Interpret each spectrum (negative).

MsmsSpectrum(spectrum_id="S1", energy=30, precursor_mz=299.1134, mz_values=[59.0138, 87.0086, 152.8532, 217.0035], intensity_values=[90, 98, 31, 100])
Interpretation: Best ion formula, uncertain: C14H19O7-. Confidence 0.61. The spectrum may be mixed. RT 4.4 min.
Assigned peaks: m/z 87.0086 C3H3O3-; m/z 59.0138 C2H3O2-

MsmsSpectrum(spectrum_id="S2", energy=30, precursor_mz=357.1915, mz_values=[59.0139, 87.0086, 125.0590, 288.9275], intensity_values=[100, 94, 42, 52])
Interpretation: Best ion formula, uncertain: C18H29O7-. Confidence 0.90. The spectrum may be mixed. RT 4.4 min.
Assigned peaks: m/z 87.0086 C3H3O3-; m/z 59.0139 C2H3O2-

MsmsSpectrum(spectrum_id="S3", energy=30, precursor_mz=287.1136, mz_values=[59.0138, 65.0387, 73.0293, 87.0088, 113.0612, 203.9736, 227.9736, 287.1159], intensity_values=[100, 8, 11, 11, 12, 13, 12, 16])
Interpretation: Best ion formula, uncertain: C13H19O7-. Confidence 0.56. RT 4.4 min.
Assigned peaks: m/z 287.1159 C13H19O7- precursor; m/z 113.0612 C6H9O2- (loss of C7H10O5); m/z 87.0088 C3H3O3-; m/z 73.0293 C3H5O2-; m/z 65.0387 C5H5-; m/z 59.0138 C2H3O2-

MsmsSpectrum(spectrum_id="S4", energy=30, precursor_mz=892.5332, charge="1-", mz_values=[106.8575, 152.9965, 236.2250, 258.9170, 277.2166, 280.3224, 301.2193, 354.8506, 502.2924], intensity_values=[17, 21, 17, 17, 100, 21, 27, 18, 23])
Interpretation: Best ion formula, uncertain: C48H79NO12P-. Confidence 0.65. RT 4.4 min.
Assigned peaks: m/z 502.2924 C25H45NO7P-; m/z 277.2166 C18H29O2-; m/z 152.9965 C3H6O5P-

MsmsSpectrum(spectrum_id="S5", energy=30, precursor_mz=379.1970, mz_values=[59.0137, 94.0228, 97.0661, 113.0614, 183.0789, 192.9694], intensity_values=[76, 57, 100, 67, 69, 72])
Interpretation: Best ion formula, uncertain: C17H31O9-. A better scan would help confirm this. Confidence 0.87. The spectrum may be mixed. RT 4.4 min.
Assigned peaks: m/z 113.0614 C6H9O2-; m/z 97.0661 C6H9O-; m/z 59.0137 C2H3O2-

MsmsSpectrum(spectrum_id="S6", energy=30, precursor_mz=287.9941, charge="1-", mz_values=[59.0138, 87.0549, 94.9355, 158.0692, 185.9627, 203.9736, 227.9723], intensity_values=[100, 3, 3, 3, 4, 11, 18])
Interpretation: Tentative formulas, best first: C8H8N3O5P2- (score 0.40, explains 61%). Neutral losses: C2H4O2 to 227.9723. RT 4.4 min.

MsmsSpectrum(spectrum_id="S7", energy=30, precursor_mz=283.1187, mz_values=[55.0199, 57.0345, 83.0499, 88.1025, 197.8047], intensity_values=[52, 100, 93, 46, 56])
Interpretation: Best ion formula, uncertain: C14H19O6-. Confidence 0.88. The spectrum may be mixed. RT 4.4 min.
Assigned peaks: m/z 83.0499 C5H7O-; m/z 57.0345 C3H5O-; m/z 55.0199 C3H3O-
Chance of each structure for C14H20O6 [M-H]-: 2,3-bis(2-prop-1-enoxyethyl)but-2-enedioic acid, CC=COCCC(C(=O)O)=C(CCOC=CC)C(=O)O (6%); CC1(C)OC2COC3(COC4(CCCC4)O3)C(=O)C2O1 (5%); none of these (89%)

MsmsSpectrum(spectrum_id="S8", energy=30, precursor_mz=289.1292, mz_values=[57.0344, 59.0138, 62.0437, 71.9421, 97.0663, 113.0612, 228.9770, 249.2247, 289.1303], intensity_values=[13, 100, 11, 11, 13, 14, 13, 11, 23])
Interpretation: Best ion formula, uncertain: C13H21O7-. Confidence 0.80. The spectrum may be mixed. RT 4.4 min.
Assigned peaks: m/z 289.1303 C13H21O7- precursor; m/z 113.0612 C6H9O2- (loss of C7H12O5); m/z 97.0663 C6H9O- (loss of C7H12O6); m/z 59.0138 C2H3O2-; m/z 57.0344 C3H5O-

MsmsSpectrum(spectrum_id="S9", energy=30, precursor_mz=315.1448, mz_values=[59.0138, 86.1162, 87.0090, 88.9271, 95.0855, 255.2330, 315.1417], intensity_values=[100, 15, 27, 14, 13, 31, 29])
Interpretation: Best ion formula, uncertain: C15H23O7-. A better scan would help confirm this. Confidence 0.71. RT 4.4 min.
Assigned peaks: m/z 315.1417 C15H23O7- precursor; m/z 87.0090 C3H3O3-; m/z 59.0138 C2H3O2-

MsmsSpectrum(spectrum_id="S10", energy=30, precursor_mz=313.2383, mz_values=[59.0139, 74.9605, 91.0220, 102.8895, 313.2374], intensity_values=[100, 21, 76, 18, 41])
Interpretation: Composition C18H33O4-; not identified further. The spectrum may be mixed. RT 4.4 min.

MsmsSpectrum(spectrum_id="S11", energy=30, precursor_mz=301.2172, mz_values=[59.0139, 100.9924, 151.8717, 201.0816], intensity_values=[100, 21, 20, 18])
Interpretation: Best ion formula, uncertain: C20H29O2-. A better scan would help confirm this. Confidence 0.86. The spectrum may be mixed. RT 4.3 min.
Assigned peaks: m/z 59.0139 C2H3O2-

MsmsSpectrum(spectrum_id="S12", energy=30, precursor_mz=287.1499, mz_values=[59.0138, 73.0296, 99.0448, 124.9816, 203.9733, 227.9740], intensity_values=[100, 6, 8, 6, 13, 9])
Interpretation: Best ion formula, uncertain: C14H23O6-. Confidence 0.57. The spectrum may be mixed. RT 4.3 min.
Assigned peaks: m/z 99.0448 C5H7O2- (loss of C9H16O4); m/z 73.0296 C3H5O2-; m/z 59.0138 C2H3O2-

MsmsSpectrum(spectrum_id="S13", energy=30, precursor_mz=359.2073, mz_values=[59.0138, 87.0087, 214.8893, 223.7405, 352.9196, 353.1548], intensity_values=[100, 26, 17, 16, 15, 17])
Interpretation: Best ion formula, uncertain: C18H31O7-. Confidence 0.65. The spectrum may be mixed. RT 4.4 min.
Assigned peaks: m/z 87.0087 C3H3O3-; m/z 59.0138 C2H3O2-

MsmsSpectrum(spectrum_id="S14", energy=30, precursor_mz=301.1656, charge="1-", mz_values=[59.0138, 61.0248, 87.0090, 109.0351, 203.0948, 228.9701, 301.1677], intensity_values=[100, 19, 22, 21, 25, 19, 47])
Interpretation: Best ion formula, uncertain: C15H25O6-. Confidence 0.72. The spectrum may be mixed. RT 4.4 min.
Assigned peaks: m/z 301.1677 C15H25O6- precursor; m/z 87.0090 C3H3O3-; m/z 59.0138 C2H3O2-

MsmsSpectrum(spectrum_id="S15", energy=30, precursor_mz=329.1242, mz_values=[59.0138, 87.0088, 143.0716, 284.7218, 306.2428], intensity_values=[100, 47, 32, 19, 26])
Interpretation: Best ion formula, uncertain: C15H21O8-. Confidence 0.88. The spectrum may be mixed. RT 4.4 min.
Assigned peaks: m/z 143.0716 C7H11O3- (loss of C8H10O5); m/z 87.0088 C3H3O3-; m/z 59.0138 C2H3O2-

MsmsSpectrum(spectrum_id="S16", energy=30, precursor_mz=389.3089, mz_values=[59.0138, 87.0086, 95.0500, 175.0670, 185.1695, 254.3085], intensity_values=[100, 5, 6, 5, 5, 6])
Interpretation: Tentative formulas, best first: C22H45O3S- (score 0.52, explains 68%). The first would be C22H46O3S as [M-H]-. If C22H45O3S-: assigned ions: 95.0500 C6H7O-, 87.0086 C3H3O3-, 59.0138 C2H3O2-. The spectrum may be mixed. RT 4.4 min.

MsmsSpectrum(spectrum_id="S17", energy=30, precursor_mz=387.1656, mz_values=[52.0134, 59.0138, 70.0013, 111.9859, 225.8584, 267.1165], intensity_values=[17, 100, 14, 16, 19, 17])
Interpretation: Composition C18H27O9-; not identified further. A better scan would help confirm this. Confidence 0.96. The spectrum may be mixed. RT 4.4 min.
Assigned peaks: m/z 59.0138 C2H3O2-

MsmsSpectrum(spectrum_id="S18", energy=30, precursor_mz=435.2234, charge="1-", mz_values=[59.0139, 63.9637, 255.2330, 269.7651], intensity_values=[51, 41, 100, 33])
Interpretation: Best ion formula, uncertain: C20H35O10-. Another ion of the same compound would help confirm this. Confidence 0.64. The spectrum may be mixed. RT 4.4 min.
Assigned peaks: m/z 255.2330 C16H31O2- (loss of C4H4O8); m/z 59.0139 C2H3O2-

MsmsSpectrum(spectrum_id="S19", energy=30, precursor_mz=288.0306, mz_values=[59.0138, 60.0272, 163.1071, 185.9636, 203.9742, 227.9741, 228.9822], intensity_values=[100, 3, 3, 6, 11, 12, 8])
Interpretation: Tentative formulas, best first: C11H12Cl2N3O2- (score 0.22, explains 86%). The spectrum may be mixed. RT 4.4 min.

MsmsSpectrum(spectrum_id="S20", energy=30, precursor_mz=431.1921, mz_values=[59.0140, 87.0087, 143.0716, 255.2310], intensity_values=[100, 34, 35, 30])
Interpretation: Best ion formula, uncertain: C20H31O10-. Confidence 0.69. The spectrum may be mixed. RT 4.4 min.
Assigned peaks: m/z 143.0716 C7H11O3-; m/z 87.0087 C3H3O3-; m/z 59.0140 C2H3O2-

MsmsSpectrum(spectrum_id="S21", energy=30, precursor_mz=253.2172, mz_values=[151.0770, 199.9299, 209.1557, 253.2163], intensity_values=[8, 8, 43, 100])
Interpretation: C16H29O2-; most likely C16H30O2 as [M-H]-. No structure assigned. Confidence 0.79. The spectrum may be mixed. RT 4.4 min.
Assigned peaks: m/z 253.2163 C16H29O2- precursor; m/z 209.1557 C13H21O2- (loss of C3H8)

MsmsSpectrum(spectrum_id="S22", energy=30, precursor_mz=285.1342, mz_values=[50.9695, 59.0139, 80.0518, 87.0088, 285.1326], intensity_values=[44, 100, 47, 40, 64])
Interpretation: Best ion formula, uncertain: C14H21O6-. Confidence 0.64. The spectrum may be mixed. RT 4.4 min.
Assigned peaks: m/z 285.1326 C14H21O6- precursor; m/z 87.0088 C3H3O3- (loss of C11H18O3); m/z 59.0139 C2H3O2-

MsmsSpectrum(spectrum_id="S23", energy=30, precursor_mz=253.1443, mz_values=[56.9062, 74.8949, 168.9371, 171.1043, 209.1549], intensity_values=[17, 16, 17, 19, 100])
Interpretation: C14H21O4-; most likely C14H22O4 as [M-H]-. No structure assigned. Confidence 0.78. The spectrum may be mixed. RT 4.3 min.
Assigned peaks: m/z 209.1549 C13H21O2- (loss of CO2)
Chance of each structure for C14H22O4 [M-H]-: C=C1C(=O)OC(CCCCCCCC)C1C(=O)O (26%); 4-methyl-2-octyl-5-oxo-2H-furan-3-carboxylic acid, CCCCCCCCC1OC(=O)C(C)=C1C(=O)O (4%); none of these (70%)

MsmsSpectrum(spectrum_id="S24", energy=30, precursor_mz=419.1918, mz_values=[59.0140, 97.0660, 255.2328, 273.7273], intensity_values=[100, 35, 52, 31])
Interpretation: Best ion formula, uncertain: C19H31O10-. Confidence 0.89. The spectrum may be mixed. RT 4.4 min.
Assigned peaks: m/z 97.0660 C6H9O-; m/z 59.0140 C2H3O2-

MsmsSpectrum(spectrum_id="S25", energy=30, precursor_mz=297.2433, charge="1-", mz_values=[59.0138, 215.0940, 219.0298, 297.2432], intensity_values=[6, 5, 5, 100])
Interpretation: Composition C18H33O3-; not identified further. RT 4.4 min.

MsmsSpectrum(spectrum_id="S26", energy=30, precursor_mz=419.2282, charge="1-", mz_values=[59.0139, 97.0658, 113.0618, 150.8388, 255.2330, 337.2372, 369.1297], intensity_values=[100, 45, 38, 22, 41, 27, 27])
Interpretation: Composition C20H35O9-; not identified further. A better scan would help confirm this. Confidence 0.95. The spectrum may be mixed. RT 4.3 min.
Assigned peaks: m/z 255.2330 C16H31O2- (loss of C4H4O7); m/z 97.0658 C6H9O-; m/z 59.0139 C2H3O2-

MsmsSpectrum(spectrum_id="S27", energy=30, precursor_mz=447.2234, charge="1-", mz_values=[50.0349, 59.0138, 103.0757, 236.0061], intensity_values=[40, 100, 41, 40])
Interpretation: Composition C21H35O10-; not identified further. A better scan would help confirm this. Confidence 0.91. RT 4.4 min.
Assigned peaks: m/z 103.0757 C5H11O2-; m/z 59.0138 C2H3O2-

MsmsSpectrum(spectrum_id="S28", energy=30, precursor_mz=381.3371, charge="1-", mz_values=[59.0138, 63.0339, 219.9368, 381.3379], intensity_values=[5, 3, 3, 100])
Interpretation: Best ion formula, uncertain: C24H45O3-. A better scan would help confirm this. RT 4.4 min.

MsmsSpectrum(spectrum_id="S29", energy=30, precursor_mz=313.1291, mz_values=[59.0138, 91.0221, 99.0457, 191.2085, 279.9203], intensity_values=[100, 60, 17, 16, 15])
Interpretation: Best ion formula, uncertain: C15H21O7-. Confidence 0.72. The spectrum may be mixed. RT 4.4 min.
Assigned peaks: m/z 99.0457 C5H7O2-; m/z 59.0138 C2H3O2-

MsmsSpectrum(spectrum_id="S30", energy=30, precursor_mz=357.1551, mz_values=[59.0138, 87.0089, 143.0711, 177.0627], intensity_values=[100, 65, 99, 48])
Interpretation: Composition C17H25O8-; not identified further. A better scan would help confirm this. Confidence 0.94. The spectrum may be mixed. RT 4.3 min.
Assigned peaks: m/z 143.0711 C7H11O3-; m/z 87.0089 C3H3O3-; m/z 59.0138 C2H3O2-

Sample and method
Source: Caenorhabditis elegans
MS platform: Thermo Orbitrap ID-X Tribrid
Sample metadata: method: negative mode lipidomics, C18; genotype: osm-8(dr170) ptr-23(dr180) double mutant; time: day 1 adult; medium: NGM plates with OP50, 51 mM NaCl; material: whole worms (day 1 adults); chromatography: Reversed phase; Thermo Accucore Vanquish C18+ UHPLC (100 x 2.1mm, 1.5um)
Study: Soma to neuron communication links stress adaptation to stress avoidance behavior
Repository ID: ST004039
